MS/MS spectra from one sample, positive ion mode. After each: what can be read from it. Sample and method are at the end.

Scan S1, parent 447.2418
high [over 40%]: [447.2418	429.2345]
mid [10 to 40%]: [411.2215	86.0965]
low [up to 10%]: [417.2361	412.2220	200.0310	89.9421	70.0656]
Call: Precursor loses 2 H2O to 411.2215. Low-mass fragments fit 86.0965 C5H12N+, 70.0656 C4H8N+. No confident formula. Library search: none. Retention 4.5 min.

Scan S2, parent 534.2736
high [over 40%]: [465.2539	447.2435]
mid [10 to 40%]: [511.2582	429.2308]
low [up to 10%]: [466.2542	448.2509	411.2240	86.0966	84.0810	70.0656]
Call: Low-mass fragments fit 86.0966 C5H12N+, 70.0656 C4H8N+. No confident formula. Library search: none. Retention 4.6 min.

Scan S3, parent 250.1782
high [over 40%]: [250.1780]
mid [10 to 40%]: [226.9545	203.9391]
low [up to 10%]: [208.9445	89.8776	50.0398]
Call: Reads as inorganic or metal-containing ion. A better scan would help confirm this. Retention 4.6 min.

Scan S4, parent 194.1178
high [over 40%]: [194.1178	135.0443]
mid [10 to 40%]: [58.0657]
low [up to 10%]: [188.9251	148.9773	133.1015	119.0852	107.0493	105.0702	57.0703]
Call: Precursor loses C3H9N to 135.0443. [M]+ of C11H16NO2; best candidate, uncertain: (4-carboxyphenyl)methyl-trimethylazanium, C[N+](C)(C)Cc1ccc(C(=O)O)cc1. Retention 4.6 min.
Chance of each structure for C11H16NO2 [M]+: (4-carboxyphenyl)methyl-trimethylazanium, C[N+](C)(C)Cc1ccc(C(=O)O)cc1: 57% | (3-carboxyphenyl)methyl-trimethylazanium, C[N+](C)(C)Cc1cccc(C(=O)O)c1: 6% | other: 37%

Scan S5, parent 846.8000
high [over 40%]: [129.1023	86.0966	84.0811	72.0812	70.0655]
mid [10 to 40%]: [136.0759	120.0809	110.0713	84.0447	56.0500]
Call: Low-mass fragments fit 129.1023 C6H13N2O+, 120.0809 C8H10N+, 110.0713 C5H8N3+, 86.0966 C5H12N+, 84.0811 C5H10N+, 84.0447 C4H6NO+, 72.0812 C4H10N+, 70.0655 C4H8N+. No confident formula. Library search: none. Retention 4.7 min.

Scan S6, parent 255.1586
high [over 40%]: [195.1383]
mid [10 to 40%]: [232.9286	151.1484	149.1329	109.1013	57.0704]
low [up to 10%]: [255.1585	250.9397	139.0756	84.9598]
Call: Precursor loses C2H4O2 to 195.1383, C6H10O4 to 109.1013. Assigned ions: 195.1383 C12H19O2+, 109.1013 C8H13+, 57.0704 C4H9+. C14H23O4+; most likely C14H22O4 as [M+H]+. No structure assigned. Retention 4.7 min.

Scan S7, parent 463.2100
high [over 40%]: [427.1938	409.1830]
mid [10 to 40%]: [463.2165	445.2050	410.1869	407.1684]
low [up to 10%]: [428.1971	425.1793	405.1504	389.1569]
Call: Best ion formula, uncertain: C23H36KO7+. This ion alone may not settle the call. Retention 4.9 min.

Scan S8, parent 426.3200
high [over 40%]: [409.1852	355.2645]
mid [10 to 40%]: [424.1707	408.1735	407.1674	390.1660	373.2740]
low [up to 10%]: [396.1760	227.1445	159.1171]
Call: [M+NH4]+ of C24H40O5; best candidate, uncertain: Muricholic acid, CC(CCC(=O)O)C1CCC2C3C(O)C(O)C4CC(O)CCC4(C)C3CCC12C. Likely class: Steroids and steroid derivatives. A better scan would help confirm this. Retention 4.9 min.
Chance of each structure for C24H40O5 [M+NH4]+: Muricholic acid, CC(CCC(=O)O)C1CCC2C3C(O)C(O)C4CC(O)CCC4(C)C3CCC12C: 66% | CC(CCC(=O)O)C1CCC2C3C(O)CC4CC(O)CCC4(C)C3C(O)CC12C: 4% | other: 30%

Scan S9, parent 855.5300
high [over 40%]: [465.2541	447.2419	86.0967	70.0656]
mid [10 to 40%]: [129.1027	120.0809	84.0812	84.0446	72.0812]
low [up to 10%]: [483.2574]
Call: Low-mass fragments fit 129.1027 C6H13N2O+, 120.0809 C8H10N+, 86.0967 C5H12N+, 84.0812 C5H10N+, 84.0446 C4H6NO+, 72.0812 C4H10N+, 70.0656 C4H8N+. No confident formula. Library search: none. Retention 4.9 min.

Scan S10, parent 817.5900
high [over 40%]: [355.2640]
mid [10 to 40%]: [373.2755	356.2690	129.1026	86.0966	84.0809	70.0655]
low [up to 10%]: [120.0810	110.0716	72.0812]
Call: Low-mass fragments fit 129.1026 C6H13N2O+, 120.0810 C8H10N+, 110.0716 C5H8N3+, 86.0966 C5H12N+, 84.0809 C5H10N+, 72.0812 C4H10N+, 70.0655 C4H8N+. No confident formula. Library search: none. Retention 4.9 min.

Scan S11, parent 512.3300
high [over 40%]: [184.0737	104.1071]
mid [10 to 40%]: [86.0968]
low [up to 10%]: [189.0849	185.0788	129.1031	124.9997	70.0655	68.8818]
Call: Low-mass fragments fit 104.1071 C5H14NO+, 86.0968 C5H12N+. No confident formula. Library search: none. Retention 5.0 min.

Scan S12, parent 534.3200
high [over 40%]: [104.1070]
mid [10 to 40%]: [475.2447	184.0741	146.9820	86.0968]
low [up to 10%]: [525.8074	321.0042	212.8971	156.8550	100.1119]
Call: Tentatively the lipid LPC 16:0;O (C24H50NO8P, [M+Na]+). Retention 5.0 min.

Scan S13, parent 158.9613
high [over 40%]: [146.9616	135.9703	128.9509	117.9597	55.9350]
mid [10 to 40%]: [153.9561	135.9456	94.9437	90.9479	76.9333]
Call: Reads as inorganic or metal-containing ion. Retention 5.1 min.

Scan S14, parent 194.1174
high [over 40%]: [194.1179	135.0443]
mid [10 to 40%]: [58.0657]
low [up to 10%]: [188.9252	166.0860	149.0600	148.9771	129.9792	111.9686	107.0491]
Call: Precursor loses C3H9N to 135.0443. [M]+ of C11H16NO2; best candidate, uncertain: (4-carboxyphenyl)methyl-trimethylazanium, C[N+](C)(C)Cc1ccc(C(=O)O)cc1. Retention 5.1 min.
Chance of each structure for C11H16NO2 [M]+: (4-carboxyphenyl)methyl-trimethylazanium, C[N+](C)(C)Cc1ccc(C(=O)O)cc1: 57% | (3-carboxyphenyl)methyl-trimethylazanium, C[N+](C)(C)Cc1cccc(C(=O)O)c1: 6% | other: 37%

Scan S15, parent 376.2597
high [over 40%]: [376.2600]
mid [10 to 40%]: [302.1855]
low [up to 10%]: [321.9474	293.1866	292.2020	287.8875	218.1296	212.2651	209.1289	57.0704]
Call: Likely CC(C)(C)C(=O)Nc1cc(NC(=O)C(C)(C)C)cc(NC(=O)C(C)(C)C)c1 (C21H33N3O3, [M+H]+). Retention 5.2 min.
Chance of each structure for C21H33N3O3 [M+H]+: CC(C)(C)C(=O)Nc1cc(NC(=O)C(C)(C)C)cc(NC(=O)C(C)(C)C)c1: 74% | other: 26%

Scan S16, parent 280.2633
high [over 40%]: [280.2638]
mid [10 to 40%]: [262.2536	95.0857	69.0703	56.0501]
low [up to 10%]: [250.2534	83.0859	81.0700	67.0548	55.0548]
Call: Precursor loses H2O to 262.2536, CH2O to 250.2534. Fragment formulas: 262.2536 C18H32N+, 95.0857 C7H11+, 69.0703 C5H9+, 56.0501 C3H6N+. Tentatively the lipid SPB 18:2;O2 (C18H35NO2, [M+H-H2O]+). Retention 5.4 min.

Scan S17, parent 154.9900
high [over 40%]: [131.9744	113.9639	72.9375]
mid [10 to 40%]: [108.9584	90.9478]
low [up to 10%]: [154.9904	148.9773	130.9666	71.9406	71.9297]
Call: Reads as inorganic or metal-containing ion. Retention 5.4 min.

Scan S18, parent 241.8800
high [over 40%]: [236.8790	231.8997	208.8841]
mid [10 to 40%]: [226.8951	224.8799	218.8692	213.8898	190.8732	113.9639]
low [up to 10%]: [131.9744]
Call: Reads as inorganic or metal-containing ion. Retention 5.4 min.

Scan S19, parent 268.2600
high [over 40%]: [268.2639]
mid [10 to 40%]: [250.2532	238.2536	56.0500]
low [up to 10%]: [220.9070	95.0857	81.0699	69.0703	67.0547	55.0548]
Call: Low-mass fragments fit 67.0547 C5H7+, 56.0500 C3H6N+, 55.0548 C4H7+. No confident formula. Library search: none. Retention 5.4 min.

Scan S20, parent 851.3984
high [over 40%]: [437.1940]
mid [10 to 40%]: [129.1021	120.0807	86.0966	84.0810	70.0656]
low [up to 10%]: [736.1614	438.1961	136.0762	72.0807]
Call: Low-mass fragments fit 136.0762 C8H10NO+, 120.0807 C8H10N+, 86.0966 C5H12N+, 84.0810 C5H10N+, 72.0807 C4H10N+, 70.0656 C4H8N+. No confident formula. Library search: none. Retention 5.5 min.

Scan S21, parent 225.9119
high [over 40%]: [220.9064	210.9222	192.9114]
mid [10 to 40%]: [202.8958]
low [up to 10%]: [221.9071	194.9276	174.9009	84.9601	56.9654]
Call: Reads as inorganic or metal-containing ion. Retention 5.5 min.

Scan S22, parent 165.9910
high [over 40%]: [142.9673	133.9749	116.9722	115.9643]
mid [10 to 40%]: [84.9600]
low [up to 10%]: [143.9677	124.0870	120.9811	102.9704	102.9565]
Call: Reads as inorganic or metal-containing ion. Retention 5.5 min.

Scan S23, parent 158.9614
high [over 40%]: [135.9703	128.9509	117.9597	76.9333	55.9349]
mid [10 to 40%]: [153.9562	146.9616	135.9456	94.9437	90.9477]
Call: Reads as inorganic or metal-containing ion. Retention 5.6 min.

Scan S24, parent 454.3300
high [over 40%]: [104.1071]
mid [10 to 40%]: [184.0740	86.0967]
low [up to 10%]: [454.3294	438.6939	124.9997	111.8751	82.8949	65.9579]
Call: Likely the lipid LPC O-14:0 (C22H48NO6P, [M+H]+). Retention 5.6 min.

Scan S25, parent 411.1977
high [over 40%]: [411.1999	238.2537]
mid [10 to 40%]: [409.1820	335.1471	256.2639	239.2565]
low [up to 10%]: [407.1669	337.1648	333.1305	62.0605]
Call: Low-mass fragments fit 62.0605 C2H8NO+. Ranked ion formulas (unconfirmed): C17H35N2O5S2+, score 0.21. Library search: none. Retention 5.7 min.

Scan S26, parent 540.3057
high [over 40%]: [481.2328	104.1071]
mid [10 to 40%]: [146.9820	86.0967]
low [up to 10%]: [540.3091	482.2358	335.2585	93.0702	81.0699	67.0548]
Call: Precursor loses C3H9N to 481.2328. Main product ions: 481.2328 C23H39NaO7P+, 146.9820 C2H5NaO4P+, 104.1071 C5H14NO+. C26H48NNaO7P+; most likely C26H48NO7P as [M+Na]+. No structure assigned. Likely class: Glycerophospholipids. Retention 5.7 min.

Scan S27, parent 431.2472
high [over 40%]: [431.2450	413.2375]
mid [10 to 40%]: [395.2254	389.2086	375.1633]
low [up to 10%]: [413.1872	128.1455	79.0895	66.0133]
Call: Precursor loses H2O to 413.2375, 2 H2O to 395.2254. No confident formula. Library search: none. Retention 5.7 min.

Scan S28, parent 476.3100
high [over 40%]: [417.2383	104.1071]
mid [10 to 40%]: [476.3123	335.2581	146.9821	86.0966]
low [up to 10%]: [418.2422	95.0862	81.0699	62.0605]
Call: Precursor loses C3H9N to 417.2383. Assigned ions: 417.2383 C19H39NaO6P+, 104.1071 C5H14NO+. Likely the lipid LPC O-14:0 (C22H48NO6P, [M+Na]+). Retention 5.7 min.

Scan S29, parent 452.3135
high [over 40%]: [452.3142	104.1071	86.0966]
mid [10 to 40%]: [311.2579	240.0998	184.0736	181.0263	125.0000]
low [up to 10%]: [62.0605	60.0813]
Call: C22H47NO6P+; most likely C22H46NO6P as [M+H]+. No structure assigned. Likely class: Glycerophospholipids. Retention 5.7 min.

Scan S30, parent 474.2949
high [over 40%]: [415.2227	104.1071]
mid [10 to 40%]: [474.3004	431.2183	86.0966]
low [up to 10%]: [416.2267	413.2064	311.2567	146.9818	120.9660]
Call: Precursor loses C3H9N to 415.2227. Tentatively the lipid LPC O-14:1 (C22H46NO6P, [M+Na]+). Retention 5.7 min.

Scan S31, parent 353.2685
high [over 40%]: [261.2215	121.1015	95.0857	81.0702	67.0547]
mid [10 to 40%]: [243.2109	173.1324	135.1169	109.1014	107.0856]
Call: Tentatively the lipid MG 18:3 (C21H36O4, [M+H]+). Retention 5.7 min.

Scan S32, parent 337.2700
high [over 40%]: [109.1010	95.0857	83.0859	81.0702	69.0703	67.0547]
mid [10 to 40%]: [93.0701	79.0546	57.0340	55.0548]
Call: Low-mass fragments fit 109.1010 C8H13+, 95.0857 C7H11+, 83.0859 C6H11+, 81.0702 C6H9+, 69.0703 C5H9+, 67.0547 C5H7+, 57.0340 C3H5O+, 55.0548 C4H7+. Ranked ion formulas (unconfirmed): C16H37N2O5+, score 0.13. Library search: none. Retention 5.8 min.

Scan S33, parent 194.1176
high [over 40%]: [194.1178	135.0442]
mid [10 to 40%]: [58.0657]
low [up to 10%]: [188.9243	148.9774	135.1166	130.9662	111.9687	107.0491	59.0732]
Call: Precursor loses C3H9N to 135.0442. [M]+ of C11H16NO2; best candidate, uncertain: (4-carboxyphenyl)methyl-trimethylazanium, C[N+](C)(C)Cc1ccc(C(=O)O)cc1. Retention 5.8 min.
Chance of each structure for C11H16NO2 [M]+: (4-carboxyphenyl)methyl-trimethylazanium, C[N+](C)(C)Cc1ccc(C(=O)O)cc1: 57% | (3-carboxyphenyl)methyl-trimethylazanium, C[N+](C)(C)Cc1cccc(C(=O)O)c1: 6% | other: 37%

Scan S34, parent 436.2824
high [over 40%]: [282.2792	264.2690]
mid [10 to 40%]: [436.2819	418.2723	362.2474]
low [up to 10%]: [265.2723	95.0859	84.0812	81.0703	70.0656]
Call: Precursor loses H2O to 418.2723. Fragment formulas: 418.2723 C21H41NO5P+, 282.2792 C18H36NO+, 264.2690 C18H34N+. Tentatively the lipid LPE O-16:2 (C21H42NO6P, [M+H]+). Retention 5.9 min.

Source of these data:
Sample origin: Mus musculus
Mass spectrometer: Q Exactive
Preparation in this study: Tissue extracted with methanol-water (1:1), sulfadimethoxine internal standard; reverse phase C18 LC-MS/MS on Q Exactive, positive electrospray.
Extract: methanol-water (1:1)
Method: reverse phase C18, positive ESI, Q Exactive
Study: ABX 3D Mouse Plates 1-16
